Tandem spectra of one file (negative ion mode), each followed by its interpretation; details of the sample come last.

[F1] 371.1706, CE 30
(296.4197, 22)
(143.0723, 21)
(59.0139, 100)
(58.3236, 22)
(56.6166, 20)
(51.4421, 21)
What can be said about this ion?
Best ion formula, uncertain: C18H27O8-. This scan alone may not settle the call. Confidence 0.84. The spectrum may be mixed. RT 16.0 min.

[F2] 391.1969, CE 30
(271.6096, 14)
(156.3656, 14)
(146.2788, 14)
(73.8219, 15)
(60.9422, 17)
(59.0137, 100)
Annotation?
Composition C18H31O9-; not identified further. This scan alone may not settle the call. Confidence 0.97. The spectrum may be mixed. RT 16.0 min.

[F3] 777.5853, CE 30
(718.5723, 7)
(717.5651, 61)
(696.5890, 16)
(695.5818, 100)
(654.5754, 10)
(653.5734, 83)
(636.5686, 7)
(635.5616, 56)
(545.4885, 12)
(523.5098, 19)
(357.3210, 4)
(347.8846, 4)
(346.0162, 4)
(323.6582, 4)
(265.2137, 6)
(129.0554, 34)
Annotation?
Precursor loses C2H4O2 to 717.5651. RT 16.0 min.

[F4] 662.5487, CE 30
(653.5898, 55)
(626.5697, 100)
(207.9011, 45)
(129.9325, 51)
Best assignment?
Likely inorganic or metal-containing ion. Confidence 0.65. RT 16.0 min.

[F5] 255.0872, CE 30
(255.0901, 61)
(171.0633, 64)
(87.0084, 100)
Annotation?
Composition C12H15O6-; not identified further. This scan alone may not settle the call. Confidence 0.95. The spectrum may be mixed. RT 16.0 min.

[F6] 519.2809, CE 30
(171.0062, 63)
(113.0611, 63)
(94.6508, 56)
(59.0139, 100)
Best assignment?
Best ion formula, uncertain: C25H43O11-. Another ion of the same compound would help confirm this. Confidence 0.68. The spectrum may be mixed. RT 16.0 min.

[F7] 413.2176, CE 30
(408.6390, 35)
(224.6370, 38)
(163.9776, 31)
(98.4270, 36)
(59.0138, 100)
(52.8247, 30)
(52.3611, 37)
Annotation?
Best ion formula, uncertain: C21H33O8-. This scan alone may not settle the call. Some main peaks are unassigned, so the spectrum may be mixed. The spectrum may be mixed. RT 16.0 min.

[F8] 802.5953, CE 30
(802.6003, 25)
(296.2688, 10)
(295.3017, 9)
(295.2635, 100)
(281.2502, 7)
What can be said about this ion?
Best ion formula, uncertain: C44H85NO9P-. RT 16.0 min.

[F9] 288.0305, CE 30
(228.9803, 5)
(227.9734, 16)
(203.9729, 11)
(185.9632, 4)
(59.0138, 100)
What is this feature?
Tentative formulas, best first: C7H15NO7PS- 0.11. The spectrum may be mixed. RT 16.0 min.

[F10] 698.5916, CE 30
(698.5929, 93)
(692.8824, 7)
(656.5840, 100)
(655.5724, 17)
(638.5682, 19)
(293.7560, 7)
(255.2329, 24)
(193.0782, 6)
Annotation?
Likely inorganic or metal-containing ion. Confidence 0.80. RT 16.0 min.

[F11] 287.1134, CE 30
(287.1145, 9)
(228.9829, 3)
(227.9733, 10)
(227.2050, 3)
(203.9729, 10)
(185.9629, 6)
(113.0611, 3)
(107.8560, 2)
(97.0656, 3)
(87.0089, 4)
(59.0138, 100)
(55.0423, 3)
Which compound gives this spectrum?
Best ion formula, uncertain: C13H19O7-. Confidence 0.56. The spectrum may be mixed. RT 16.0 min.

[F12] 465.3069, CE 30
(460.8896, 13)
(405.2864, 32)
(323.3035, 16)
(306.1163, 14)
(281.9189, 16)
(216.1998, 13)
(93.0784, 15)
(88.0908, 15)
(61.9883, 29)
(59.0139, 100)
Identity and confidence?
Precursor loses C2H4O2 to 405.2864. Tentative formulas, best first: C24H41N4O5- 0.30. RT 16.0 min.

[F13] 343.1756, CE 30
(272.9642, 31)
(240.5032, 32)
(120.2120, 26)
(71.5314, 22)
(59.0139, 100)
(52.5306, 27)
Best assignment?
Composition C17H27O7-; not identified further. This scan alone may not settle the call. Some main peaks are unassigned, so the spectrum may be mixed. The spectrum may be mixed. RT 16.0 min.

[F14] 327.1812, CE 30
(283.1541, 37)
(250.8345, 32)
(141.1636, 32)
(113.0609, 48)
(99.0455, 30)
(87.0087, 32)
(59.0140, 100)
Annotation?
Best ion formula, uncertain: C17H27O6-. Confidence 0.62. The spectrum may be mixed. RT 16.0 min.

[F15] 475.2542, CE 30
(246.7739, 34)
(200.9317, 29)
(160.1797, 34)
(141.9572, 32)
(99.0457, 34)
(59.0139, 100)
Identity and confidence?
Composition C23H39O10-; not identified further. This scan alone may not settle the call. Confidence 0.94. RT 16.0 min.

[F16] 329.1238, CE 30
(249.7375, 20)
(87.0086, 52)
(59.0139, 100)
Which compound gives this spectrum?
Best ion formula, uncertain: C15H21O8-. Confidence 0.80. The spectrum may be mixed. RT 16.0 min.

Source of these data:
Organism: Caenorhabditis elegans
Mass spectrometer: Thermo Orbitrap ID-X Tribrid
Preparation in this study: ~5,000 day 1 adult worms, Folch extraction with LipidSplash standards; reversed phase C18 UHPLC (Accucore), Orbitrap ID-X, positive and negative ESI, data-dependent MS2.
Sample: time: day 1 adult; method: negative mode lipidomics, C18; medium: NGM plates with OP50, 51 mM NaCl; material: whole worms (day 1 adults); genotype: osm-8(dr170) ptr-23(dr180) double mutant
Study: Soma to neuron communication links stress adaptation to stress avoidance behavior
